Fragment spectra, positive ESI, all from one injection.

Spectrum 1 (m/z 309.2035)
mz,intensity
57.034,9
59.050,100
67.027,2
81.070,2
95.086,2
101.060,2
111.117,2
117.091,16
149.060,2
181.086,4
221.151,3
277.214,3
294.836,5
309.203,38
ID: [M+Na]+ of C16H30O4; best candidate, uncertain: 2,2,4-Trimethyl-1,3-pentadienol diisobutyrate, CC(C)C(=O)OCC(C)(C)C(OC(=O)C(C)C)C(C)C. Eluted at 540 s.
Ranked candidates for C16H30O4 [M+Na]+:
2,2,4-Trimethyl-1,3-pentadienol diisobutyrate, CC(C)C(=O)OCC(C)(C)C(OC(=O)C(C)C)C(C)C 51%
not listed 49%
Assigned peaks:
309.203 precursor
117.091 C6H13O2+
59.050 C3H7O+
57.034 C3H5O+

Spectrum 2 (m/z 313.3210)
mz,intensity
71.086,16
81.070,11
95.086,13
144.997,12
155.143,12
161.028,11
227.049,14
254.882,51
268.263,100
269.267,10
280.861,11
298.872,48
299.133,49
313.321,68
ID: C19H41N2O+; most likely C19H40N2O as [M+H]+. No structure assigned. Eluted at 541 s.

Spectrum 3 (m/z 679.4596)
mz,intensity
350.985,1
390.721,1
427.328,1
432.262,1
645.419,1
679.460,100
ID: The ion is C33H68NaO12+. Another ion of the same compound would help confirm this. Eluted at 547 s.

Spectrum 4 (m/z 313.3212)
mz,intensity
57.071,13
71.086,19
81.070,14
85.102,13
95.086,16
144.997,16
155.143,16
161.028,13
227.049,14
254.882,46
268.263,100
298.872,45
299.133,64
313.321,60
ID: C19H41N2O+; most likely C19H40N2O as [M+H]+. No structure assigned. Eluted at 547 s.

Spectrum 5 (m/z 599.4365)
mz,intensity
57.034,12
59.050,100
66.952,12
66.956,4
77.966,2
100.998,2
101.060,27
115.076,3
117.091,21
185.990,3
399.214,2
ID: Tentatively CC(O)COC(C)COC(C)COC(C)COC(C)COCC(C)OCC(C)OCC(C)OCC(C)OCC(C)O or a related isomer (C30H62O11, [M+H]+). Eluted at 539 s.
Ranked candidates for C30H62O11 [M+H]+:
PPG (10), CC(O)COC(C)COC(C)COC(C)COC(C)COC(C)COC(C)COC(C)COC(C)COC(C)CO 30%
CC(O)COC(C)COC(C)COC(C)COC(C)COCC(C)OCC(C)OCC(C)OCC(C)OCC(C)O 13%
not listed 57%
Assigned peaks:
117.091 C6H13O2+
101.060 C5H9O2+
59.050 C3H7O+
57.034 C3H5O+

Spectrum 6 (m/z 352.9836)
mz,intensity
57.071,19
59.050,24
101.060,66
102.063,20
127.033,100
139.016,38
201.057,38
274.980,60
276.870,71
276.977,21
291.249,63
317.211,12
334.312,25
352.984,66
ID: Low-mass fragments fit 101.060 C5H9O2+, 59.050 C3H7O+, 57.071 C4H9+. Eluted at 547 s.

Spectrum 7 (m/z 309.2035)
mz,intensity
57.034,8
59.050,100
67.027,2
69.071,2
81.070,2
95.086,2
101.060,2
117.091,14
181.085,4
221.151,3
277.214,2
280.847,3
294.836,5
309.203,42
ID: [M+Na]+ of C16H30O4; best candidate, uncertain: 2,2,4-Trimethyl-1,3-pentadienol diisobutyrate, CC(C)C(=O)OCC(C)(C)C(OC(=O)C(C)C)C(C)C. Eluted at 546 s.
Ranked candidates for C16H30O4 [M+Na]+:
2,2,4-Trimethyl-1,3-pentadienol diisobutyrate, CC(C)C(=O)OCC(C)(C)C(OC(=O)C(C)C)C(C)C 51%
not listed 49%
Assigned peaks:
309.203 precursor
117.091 C6H13O2+
59.050 C3H7O+
57.034 C3H5O+

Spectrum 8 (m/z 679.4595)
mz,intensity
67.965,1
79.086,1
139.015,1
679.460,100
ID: The ion is C33H68NaO12+. Another ion of the same compound would help confirm this. Eluted at 542 s.

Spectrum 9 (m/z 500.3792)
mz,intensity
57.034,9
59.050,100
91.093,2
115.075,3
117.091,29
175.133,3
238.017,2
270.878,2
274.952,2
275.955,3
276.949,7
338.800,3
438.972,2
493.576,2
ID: [M+NH4]+ of C24H50O9, probably PPG (8), CC(O)COC(C)COC(C)COC(C)COC(C)COC(C)COC(C)COC(C)CO. Class: Organooxygen compounds. Eluted at 542 s.
Ranked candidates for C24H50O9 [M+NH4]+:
PPG (8), CC(O)COC(C)COC(C)COC(C)COC(C)COC(C)COC(C)COC(C)CO 71%
CC(O)COC(C)COC(C)COC(C)COCC(C)OCC(C)OCC(C)OCC(C)O 6%
not listed 23%
Assigned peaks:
117.091 C6H13O2+
59.050 C3H7O+
57.034 C3H5O+

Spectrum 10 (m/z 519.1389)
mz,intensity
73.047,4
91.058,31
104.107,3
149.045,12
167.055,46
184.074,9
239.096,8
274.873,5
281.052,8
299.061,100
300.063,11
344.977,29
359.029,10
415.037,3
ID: Likely siloxane background ion. Eluted at 547 s.

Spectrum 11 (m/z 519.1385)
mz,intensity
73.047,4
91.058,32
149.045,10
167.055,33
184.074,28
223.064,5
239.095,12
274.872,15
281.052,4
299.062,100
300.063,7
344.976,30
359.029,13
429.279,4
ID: Likely siloxane background ion. Eluted at 541 s.

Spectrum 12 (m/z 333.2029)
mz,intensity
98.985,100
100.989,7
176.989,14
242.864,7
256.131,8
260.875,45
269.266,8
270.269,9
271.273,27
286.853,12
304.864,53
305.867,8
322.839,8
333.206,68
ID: Best ion formula, uncertain: C18H30NaO4+. The call may need more than this one scan. Eluted at 544 s.

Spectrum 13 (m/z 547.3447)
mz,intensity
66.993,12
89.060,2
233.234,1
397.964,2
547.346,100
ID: Best ion formula, uncertain: C26H52NaO10+. Another ion of the same compound would help confirm this. Eluted at 548 s.

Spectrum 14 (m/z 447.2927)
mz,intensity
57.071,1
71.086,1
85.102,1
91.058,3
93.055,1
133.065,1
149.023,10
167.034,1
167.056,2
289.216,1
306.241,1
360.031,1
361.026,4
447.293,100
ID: The ion is C21H44NaO8+. Another ion of the same compound would help confirm this. Eluted at 539 s.

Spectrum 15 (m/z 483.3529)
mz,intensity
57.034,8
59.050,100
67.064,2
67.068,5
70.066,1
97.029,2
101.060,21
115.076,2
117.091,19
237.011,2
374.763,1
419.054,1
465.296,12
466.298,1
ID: [M+H]+ of C24H50O9; best candidate, uncertain: PPG (8), CC(O)COC(C)COC(C)COC(C)COC(C)COC(C)COC(C)COC(C)CO. Class: Organooxygen compounds. Eluted at 539 s.
Ranked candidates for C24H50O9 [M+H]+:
PPG (8), CC(O)COC(C)COC(C)COC(C)COC(C)COC(C)COC(C)COC(C)CO 58%
not listed 42%
Assigned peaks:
117.091 C6H13O2+
101.060 C5H9O2+
59.050 C3H7O+
57.034 C3H5O+

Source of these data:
Source: Bathymodiolus azoricus
MS platform: Q Exactive
Preparation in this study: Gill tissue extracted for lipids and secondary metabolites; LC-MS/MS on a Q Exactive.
Material: gill tissue
Project: Bathymodiolus comp
Repository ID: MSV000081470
